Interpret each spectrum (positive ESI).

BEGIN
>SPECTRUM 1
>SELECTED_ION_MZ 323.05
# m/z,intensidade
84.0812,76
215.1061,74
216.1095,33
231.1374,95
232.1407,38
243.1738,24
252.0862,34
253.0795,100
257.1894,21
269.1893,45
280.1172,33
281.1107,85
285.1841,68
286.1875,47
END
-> Formula: undetermined. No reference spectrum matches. Observed at 2627 s.

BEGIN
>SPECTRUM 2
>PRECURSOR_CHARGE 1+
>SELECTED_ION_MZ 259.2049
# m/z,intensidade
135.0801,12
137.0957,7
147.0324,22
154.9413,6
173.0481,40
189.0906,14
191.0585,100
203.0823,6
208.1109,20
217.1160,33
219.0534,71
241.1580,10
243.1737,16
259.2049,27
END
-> Small ions: 137.0957 C9H13O+, 135.0801 C9H11O+. Formula: undetermined. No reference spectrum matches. Observed at 2628 s.

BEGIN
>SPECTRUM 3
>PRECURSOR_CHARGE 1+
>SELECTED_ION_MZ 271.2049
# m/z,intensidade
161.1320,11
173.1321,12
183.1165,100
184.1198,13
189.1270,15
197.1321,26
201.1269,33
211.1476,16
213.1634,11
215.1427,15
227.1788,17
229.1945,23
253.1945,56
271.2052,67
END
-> Small ions: 173.1321 C13H17+, 161.1320 C12H17+. Formula: undetermined. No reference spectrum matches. Observed at 2629 s.

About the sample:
Sample origin: Aspergillus wentii
Mass spectrometer: Q Exactive
Study: FAC-MS A terreus
Tags: FAC-MS
